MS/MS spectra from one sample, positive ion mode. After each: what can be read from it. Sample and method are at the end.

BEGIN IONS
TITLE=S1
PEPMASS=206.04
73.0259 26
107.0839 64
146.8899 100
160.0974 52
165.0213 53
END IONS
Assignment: Reads as inorganic or metal-containing ion. A better scan would help confirm this. (p = 0.78). Observed at 12.3 min.

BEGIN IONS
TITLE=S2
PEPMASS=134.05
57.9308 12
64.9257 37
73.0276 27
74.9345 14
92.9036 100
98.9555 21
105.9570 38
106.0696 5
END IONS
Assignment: Reads as inorganic or metal-containing ion. (p = 0.80). Observed at 12.3 min.

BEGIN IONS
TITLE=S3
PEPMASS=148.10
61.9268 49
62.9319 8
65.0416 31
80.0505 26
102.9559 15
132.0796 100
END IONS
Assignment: Reads as inorganic or metal-containing ion. A better scan would help confirm this. (p = 0.78). Observed at 12.3 min.

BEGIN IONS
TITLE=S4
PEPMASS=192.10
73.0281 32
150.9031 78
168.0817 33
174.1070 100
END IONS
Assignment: Reads as inorganic or metal-containing ion. A better scan would help confirm this. (p = 0.78). Observed at 12.3 min.

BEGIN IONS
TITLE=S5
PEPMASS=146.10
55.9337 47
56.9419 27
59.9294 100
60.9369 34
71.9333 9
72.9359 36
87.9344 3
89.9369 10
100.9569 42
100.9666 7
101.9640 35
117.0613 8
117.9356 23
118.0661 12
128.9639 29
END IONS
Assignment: Reads as inorganic or metal-containing ion. (p = 0.80). Observed at 12.3 min.

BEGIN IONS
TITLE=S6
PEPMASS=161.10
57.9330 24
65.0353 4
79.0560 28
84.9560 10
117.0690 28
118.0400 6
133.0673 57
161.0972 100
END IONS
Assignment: Reads as inorganic or metal-containing ion. A better scan would help confirm this. (p = 0.78). Observed at 12.3 min.

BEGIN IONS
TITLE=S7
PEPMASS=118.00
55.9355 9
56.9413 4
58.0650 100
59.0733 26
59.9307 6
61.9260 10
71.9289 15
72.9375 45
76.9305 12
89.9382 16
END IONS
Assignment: Reads as inorganic or metal-containing ion. (p = 0.80). Observed at 12.3 min.

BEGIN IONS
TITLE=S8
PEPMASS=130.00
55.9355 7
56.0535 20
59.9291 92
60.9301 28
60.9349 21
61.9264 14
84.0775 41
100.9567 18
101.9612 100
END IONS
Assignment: Reads as inorganic or metal-containing ion. (p = 0.80). Observed at 12.3 min.

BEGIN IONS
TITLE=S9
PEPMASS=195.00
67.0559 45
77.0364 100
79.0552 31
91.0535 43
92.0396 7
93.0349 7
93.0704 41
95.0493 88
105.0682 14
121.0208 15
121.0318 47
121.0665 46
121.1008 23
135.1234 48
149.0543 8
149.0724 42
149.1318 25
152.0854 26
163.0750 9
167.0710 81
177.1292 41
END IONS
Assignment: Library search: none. No formula scored well. Observed at 12.3 min.

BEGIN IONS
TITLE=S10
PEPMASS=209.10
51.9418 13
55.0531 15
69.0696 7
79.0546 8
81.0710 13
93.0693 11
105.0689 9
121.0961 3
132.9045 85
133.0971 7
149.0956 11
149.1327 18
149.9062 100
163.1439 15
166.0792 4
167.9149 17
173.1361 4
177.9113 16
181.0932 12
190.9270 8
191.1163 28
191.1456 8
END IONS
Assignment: Reads as inorganic or metal-containing ion. A better scan would help confirm this. (p = 0.78). Observed at 12.3 min.

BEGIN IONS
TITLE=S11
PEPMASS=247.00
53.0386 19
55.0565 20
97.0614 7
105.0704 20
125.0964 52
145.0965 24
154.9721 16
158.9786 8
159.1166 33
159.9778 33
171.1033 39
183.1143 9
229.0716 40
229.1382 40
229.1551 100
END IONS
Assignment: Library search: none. No formula scored well. Low-mass fragments fit 53.0386 C4H5+. Observed at 12.3 min.

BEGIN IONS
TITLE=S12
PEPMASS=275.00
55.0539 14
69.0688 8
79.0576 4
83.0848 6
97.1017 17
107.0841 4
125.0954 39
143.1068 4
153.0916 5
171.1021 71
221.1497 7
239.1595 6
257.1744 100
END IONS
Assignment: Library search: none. No formula scored well. Low-mass fragments fit 55.0539 C4H7+. Observed at 12.3 min.

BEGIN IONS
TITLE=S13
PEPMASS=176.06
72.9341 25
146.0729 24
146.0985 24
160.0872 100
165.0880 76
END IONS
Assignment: Reads as inorganic or metal-containing ion. A better scan would help confirm this. (p = 0.78). Observed at 12.3 min.

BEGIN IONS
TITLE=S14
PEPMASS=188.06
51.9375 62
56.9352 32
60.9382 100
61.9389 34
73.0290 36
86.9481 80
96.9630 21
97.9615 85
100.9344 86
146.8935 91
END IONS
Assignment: Reads as inorganic or metal-containing ion. A better scan would help confirm this. (p = 0.78). Observed at 12.3 min.

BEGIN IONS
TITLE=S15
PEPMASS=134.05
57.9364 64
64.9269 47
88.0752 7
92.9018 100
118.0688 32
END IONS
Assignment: Reads as inorganic or metal-containing ion. (p = 0.80). Observed at 12.3 min.

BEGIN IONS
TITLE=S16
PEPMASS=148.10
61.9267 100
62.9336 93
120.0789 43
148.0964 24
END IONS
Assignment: Reads as inorganic or metal-containing ion. A better scan would help confirm this. (p = 0.78). Observed at 12.3 min.

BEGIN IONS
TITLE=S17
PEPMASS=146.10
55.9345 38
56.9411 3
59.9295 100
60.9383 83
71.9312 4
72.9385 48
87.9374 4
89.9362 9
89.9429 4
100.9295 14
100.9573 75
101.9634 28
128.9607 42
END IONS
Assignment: Reads as inorganic or metal-containing ion. (p = 0.80). Observed at 12.3 min.

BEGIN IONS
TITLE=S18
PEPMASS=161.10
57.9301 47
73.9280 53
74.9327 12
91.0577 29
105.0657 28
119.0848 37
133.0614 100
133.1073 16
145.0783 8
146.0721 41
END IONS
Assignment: Reads as inorganic or metal-containing ion. A better scan would help confirm this. (p = 0.78). Observed at 12.3 min.

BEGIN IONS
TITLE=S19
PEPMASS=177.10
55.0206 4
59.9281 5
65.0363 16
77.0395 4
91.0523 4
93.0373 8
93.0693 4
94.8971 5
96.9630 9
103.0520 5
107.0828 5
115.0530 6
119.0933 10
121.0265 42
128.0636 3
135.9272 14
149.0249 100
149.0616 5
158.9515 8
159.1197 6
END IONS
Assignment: Reads as inorganic or metal-containing ion. A better scan would help confirm this. (p = 0.78). Observed at 12.3 min.

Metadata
Source: Mus musculus
Instrument: ABI Sciex 5600 TripleTOF
Preparation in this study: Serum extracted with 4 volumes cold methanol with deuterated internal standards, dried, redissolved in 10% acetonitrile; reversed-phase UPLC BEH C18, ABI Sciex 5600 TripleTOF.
Genotype: wild type
Material: serum
Treatment: none (chow diet)
Run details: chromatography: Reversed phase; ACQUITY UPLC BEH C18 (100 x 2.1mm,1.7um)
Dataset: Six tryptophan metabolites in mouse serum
